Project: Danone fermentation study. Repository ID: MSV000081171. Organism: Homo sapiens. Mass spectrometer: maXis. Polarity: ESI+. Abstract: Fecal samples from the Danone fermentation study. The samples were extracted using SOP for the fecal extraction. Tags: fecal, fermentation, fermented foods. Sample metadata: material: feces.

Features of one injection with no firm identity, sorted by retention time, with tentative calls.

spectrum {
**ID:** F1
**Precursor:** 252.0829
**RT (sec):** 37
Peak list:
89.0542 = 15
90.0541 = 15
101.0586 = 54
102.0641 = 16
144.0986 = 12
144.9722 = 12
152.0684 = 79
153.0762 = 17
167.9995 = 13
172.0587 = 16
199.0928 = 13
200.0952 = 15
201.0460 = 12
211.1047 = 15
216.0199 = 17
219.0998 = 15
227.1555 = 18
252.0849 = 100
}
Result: Small ions: 90.0541 C3H8NO2+. No formula scored well. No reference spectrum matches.

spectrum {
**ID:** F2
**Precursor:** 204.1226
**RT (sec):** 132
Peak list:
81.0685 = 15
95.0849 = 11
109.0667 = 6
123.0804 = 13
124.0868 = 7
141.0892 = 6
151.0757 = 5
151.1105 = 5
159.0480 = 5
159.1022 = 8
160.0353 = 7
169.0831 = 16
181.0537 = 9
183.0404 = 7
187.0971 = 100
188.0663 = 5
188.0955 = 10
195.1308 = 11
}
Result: The ion is C9H18NO4+. This ion alone may not settle the call.

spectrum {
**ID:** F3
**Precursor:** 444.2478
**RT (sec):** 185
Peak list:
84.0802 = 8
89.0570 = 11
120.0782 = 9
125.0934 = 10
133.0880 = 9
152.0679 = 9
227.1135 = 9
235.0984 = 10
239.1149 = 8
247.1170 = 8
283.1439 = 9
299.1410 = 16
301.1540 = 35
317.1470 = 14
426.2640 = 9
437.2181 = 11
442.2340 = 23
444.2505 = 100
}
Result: Small ions: 84.0802 C5H10N+. Commonly read as 84.0802 (lysine or pipecolate immonium), though other structures fit. No formula scored well. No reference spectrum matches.

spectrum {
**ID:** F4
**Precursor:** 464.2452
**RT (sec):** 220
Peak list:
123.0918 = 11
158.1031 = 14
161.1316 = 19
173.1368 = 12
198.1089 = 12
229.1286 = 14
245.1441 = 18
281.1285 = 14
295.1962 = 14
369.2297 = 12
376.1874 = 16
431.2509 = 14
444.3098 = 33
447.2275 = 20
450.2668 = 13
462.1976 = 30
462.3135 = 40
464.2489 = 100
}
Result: Small ions: 161.1316 C12H17+, 123.0918 C7H11N2+. No formula scored well. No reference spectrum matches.

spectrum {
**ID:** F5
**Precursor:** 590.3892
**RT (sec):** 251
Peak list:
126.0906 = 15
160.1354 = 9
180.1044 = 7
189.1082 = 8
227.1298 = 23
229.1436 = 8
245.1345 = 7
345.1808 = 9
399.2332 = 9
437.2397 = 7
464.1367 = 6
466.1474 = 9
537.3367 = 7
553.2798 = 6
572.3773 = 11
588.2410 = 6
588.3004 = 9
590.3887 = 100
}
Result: Precursor loses H2O to 572.3773. Small ions: 126.0906 C7H12NO+. No formula scored well. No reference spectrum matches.

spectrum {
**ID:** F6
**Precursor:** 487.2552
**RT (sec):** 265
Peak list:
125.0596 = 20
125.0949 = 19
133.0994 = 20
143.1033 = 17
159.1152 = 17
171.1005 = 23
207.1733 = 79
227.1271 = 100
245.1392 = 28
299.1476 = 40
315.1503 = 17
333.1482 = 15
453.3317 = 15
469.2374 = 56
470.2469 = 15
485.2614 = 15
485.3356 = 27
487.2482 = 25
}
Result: Small ions: 159.1152 C12H15+, 133.0994 C10H13+, 125.0596 C7H9O2+. No formula scored well. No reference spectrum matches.

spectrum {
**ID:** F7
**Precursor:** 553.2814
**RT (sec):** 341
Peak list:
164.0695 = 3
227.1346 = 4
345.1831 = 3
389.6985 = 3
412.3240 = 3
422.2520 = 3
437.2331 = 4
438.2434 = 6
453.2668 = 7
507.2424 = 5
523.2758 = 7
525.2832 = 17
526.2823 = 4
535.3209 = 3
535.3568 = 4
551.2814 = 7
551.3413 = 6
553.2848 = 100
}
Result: Precursor loses CO to 525.2832. No formula scored well. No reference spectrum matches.

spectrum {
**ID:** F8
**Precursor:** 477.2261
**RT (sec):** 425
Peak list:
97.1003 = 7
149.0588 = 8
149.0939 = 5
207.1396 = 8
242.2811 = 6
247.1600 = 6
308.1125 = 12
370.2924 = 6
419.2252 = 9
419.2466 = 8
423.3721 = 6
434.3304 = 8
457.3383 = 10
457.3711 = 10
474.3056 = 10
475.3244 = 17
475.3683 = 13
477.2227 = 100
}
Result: Small ions: 97.1003 C7H13+. No formula scored well. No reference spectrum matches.

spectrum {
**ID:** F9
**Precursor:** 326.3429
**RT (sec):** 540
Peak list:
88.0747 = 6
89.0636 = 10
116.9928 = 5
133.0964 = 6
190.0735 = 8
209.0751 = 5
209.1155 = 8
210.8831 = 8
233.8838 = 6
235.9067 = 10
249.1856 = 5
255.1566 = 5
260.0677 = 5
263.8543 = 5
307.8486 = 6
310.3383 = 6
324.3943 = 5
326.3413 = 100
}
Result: Ion formula probably C21H44NO+. This scan alone may not settle the call.
